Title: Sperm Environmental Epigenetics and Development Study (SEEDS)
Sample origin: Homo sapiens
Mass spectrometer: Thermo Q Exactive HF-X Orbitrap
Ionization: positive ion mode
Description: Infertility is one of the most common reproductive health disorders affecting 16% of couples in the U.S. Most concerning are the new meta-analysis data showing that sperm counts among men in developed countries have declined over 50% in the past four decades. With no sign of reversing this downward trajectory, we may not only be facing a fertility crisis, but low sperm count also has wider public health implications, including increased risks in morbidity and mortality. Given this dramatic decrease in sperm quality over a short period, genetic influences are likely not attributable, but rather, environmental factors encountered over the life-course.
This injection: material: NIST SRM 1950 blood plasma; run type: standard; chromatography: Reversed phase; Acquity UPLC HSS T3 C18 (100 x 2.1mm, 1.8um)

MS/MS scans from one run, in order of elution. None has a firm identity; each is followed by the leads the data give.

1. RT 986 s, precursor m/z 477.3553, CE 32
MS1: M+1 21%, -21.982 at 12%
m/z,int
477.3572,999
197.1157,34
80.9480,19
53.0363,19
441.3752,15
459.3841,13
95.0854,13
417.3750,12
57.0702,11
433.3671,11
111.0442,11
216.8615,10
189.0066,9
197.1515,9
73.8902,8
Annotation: Fragments with one fitting formula: 111.0442 C6H7O2+, 95.0854 C7H11+, 57.0702 C4H9+. Formula: undetermined. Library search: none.

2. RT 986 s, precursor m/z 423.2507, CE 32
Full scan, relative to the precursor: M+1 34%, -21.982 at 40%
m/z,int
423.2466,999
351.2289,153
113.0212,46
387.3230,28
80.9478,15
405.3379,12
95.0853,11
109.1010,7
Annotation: Fragments with one fitting formula: 95.0853 C7H11+. Ranked ion formulas (unconfirmed): C25H36NaO4+ (score 0.46, explains 66%). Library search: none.

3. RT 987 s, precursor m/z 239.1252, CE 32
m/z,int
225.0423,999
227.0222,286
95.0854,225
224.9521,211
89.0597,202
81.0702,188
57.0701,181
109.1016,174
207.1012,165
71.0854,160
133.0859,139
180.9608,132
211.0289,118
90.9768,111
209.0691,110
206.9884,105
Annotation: Reads as metal adduct ion. Estimated probability 0.92. The spectrum may be mixed.

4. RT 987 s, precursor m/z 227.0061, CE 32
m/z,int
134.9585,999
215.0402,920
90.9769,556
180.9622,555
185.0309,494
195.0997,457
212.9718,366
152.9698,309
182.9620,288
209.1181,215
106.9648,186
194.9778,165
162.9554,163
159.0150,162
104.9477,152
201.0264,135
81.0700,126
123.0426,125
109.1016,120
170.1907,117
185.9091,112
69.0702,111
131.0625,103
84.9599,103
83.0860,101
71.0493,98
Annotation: Probably not a sample metabolite as such: nickel adduct ion, NiC6H12NO3Na+. Estimated probability 0.52. The spectrum may be mixed.

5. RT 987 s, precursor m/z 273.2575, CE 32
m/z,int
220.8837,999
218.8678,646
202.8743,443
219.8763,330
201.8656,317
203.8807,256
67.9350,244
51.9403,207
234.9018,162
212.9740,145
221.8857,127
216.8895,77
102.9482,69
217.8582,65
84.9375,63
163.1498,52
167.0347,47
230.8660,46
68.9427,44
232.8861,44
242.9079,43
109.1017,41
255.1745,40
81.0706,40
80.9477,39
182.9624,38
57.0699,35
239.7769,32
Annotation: The ion is C20H33+. This scan alone may not settle the call. Some main peaks are unassigned, so the spectrum may be mixed. The spectrum may be mixed.

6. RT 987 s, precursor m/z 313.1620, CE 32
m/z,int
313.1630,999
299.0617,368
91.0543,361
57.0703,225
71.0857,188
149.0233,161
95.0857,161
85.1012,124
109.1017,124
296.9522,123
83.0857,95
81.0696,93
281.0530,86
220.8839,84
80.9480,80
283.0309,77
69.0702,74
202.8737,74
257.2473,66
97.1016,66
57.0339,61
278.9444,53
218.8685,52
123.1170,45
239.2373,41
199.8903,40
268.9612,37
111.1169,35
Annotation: Fragments with one fitting formula: 123.1170 C9H15+, 111.1169 C8H15+, 109.1017 C8H13+, 97.1016 C7H13+, 95.0857 C7H11+, 91.0543 C7H7+, 85.1012 C6H13+, 83.0857 C6H11+, 81.0696 C6H9+, 71.0857 C5H11+, 69.0702 C5H9+, 57.0703 C4H9+, 57.0339 C3H5O+. Often a marker: 91.0543 (benzyl or tropylium); isomers are possible. Formula: undetermined. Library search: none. The spectrum may be mixed.

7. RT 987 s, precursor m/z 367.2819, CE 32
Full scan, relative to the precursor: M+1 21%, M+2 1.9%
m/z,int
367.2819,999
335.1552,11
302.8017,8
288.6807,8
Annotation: The ion is C20H40NaO4+. Another ion of the same compound would help confirm this.

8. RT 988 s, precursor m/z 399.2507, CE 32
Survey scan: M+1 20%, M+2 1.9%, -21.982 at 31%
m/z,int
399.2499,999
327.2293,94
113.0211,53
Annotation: The ion is C23H36NaO4+. Another ion of the same compound would help confirm this. Estimated probability 0.94.
Peak assignments: m/z 399.2499 C23H36NaO4+ (precursor); m/z 327.2293 C20H32NaO2+ (loss of C3H4O2); m/z 113.0211 C3H6NaO3+

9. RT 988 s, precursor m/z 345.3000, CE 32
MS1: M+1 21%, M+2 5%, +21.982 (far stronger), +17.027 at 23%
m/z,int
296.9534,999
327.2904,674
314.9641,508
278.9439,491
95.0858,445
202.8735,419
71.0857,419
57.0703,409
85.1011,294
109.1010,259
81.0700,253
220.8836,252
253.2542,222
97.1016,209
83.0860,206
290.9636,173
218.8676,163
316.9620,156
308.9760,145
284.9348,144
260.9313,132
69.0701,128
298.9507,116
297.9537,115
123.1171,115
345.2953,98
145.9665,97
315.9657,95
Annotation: The ion is C20H41O4+. Some main peaks are unassigned, so the spectrum may be mixed.

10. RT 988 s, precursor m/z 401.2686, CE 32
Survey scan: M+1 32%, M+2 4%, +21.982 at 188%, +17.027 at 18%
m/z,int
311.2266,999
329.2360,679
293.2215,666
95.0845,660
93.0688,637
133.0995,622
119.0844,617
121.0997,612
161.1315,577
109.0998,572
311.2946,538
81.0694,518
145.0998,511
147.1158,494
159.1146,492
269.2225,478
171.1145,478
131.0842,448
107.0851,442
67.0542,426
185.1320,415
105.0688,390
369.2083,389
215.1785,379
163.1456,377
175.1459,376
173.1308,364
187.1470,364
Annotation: The ion is C25H37O4+. This scan alone may not settle the call.

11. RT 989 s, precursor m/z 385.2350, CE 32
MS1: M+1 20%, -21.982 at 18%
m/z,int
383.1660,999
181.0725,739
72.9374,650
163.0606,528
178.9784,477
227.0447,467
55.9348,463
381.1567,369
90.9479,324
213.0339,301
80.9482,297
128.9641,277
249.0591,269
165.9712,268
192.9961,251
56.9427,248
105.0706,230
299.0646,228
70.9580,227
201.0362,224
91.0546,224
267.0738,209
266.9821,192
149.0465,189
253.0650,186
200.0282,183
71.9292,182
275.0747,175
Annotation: Best ion formula, uncertain: C22H34NaO4+. This scan alone may not settle the call.

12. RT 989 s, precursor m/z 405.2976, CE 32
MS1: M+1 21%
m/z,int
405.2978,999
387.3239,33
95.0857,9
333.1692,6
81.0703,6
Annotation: The ion is C23H42NaO4+. Another ion of the same compound would help confirm this.

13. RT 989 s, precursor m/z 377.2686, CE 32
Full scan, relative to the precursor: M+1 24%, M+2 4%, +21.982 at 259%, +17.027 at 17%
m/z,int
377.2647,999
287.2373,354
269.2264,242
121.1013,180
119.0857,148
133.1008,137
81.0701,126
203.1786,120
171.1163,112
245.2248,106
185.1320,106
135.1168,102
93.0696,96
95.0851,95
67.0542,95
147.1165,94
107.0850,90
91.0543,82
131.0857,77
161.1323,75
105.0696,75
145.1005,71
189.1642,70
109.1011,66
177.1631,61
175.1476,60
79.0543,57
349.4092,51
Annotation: Ranked ion formulas (unconfirmed): C23H37O4+ (score 0.86, explains 81%). If C23H37O4+: fragment formulas: 287.2373 C20H31O+, 269.2264 C20H29+, 203.1786 C15H23+, 189.1642 C14H21+, 185.1320 C14H17+, 177.1631 C13H21+, 175.1476 C13H19+, 171.1163 C13H15+, 161.1323 C12H17+, 147.1165 C11H15+, 145.1005 C11H13+, 135.1168 C10H15+, 133.1008 C10H13+, 131.0857 C10H11+, 121.1013 C9H13+, 119.0857 C9H11+, 109.1011 C8H13+, 107.0850 C8H11+, 105.0696 C8H9+, 95.0851 C7H11+, 93.0696 C7H9+, 91.0543 C7H7+, 81.0701 C6H9+, 79.0543 C6H7+, 67.0542 C5H7+. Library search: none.

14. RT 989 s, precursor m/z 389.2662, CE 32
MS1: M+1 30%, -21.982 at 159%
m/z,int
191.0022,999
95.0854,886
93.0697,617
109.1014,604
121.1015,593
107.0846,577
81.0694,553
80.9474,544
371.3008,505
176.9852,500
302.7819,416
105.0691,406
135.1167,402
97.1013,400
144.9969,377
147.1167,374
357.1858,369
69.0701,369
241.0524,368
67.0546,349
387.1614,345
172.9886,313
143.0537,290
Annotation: The ion is C22H38NaO4+. Another ion of the same compound would help confirm this.

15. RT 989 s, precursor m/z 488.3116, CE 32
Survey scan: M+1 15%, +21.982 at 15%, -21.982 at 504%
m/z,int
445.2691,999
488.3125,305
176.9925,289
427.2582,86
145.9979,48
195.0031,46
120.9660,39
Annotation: Probably LPE O-18:1, C23H48NO6P, as [M+Na]+. Estimated probability 0.72.
Peak assignments: m/z 488.3125 C23H48NNaO6P+ (precursor); m/z 445.2691 C21H43NaO6P+ (loss of C2H5N); m/z 427.2582 C21H41NaO5P+ (loss of C2H7NO); m/z 195.0031 C3H9NaO6P+; m/z 176.9925 C3H7NaO5P+; m/z 145.9979 C2H6NNaO3P+

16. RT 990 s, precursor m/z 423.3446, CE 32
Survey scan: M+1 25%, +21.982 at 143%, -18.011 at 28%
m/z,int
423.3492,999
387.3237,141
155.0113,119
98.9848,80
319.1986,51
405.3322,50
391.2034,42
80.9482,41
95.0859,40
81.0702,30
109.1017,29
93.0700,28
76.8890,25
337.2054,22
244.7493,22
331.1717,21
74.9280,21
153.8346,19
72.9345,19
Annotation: Precursor loses 2 H2O to 387.3237. Fragments with one fitting formula: 109.1017 C8H13+, 95.0859 C7H11+, 93.0700 C7H9+, 81.0702 C6H9+. Formula: undetermined. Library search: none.

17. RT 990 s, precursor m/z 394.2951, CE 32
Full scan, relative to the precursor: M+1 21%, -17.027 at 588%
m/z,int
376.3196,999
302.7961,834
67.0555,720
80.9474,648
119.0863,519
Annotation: The ion is C23H40NO4+. This scan alone may not settle the call.

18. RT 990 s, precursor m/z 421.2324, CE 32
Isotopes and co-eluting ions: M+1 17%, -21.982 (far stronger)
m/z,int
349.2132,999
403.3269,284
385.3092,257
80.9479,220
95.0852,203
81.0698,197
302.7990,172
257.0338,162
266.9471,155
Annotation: Fragments with one fitting formula: 95.0852 C7H11+, 81.0698 C6H9+. Ranked ion formulas (unconfirmed): C18H39NaO7P+ (score 0.16, explains 41%). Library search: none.

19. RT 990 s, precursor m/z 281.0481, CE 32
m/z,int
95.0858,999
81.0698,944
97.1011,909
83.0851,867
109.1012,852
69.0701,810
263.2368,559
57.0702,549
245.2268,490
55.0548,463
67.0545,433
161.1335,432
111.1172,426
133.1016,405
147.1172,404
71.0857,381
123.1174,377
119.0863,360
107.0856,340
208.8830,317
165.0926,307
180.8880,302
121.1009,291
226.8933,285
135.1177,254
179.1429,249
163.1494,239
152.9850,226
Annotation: Reads as inorganic or metal-containing ion. This scan alone may not settle the call. Estimated probability 0.78. The spectrum may be mixed.
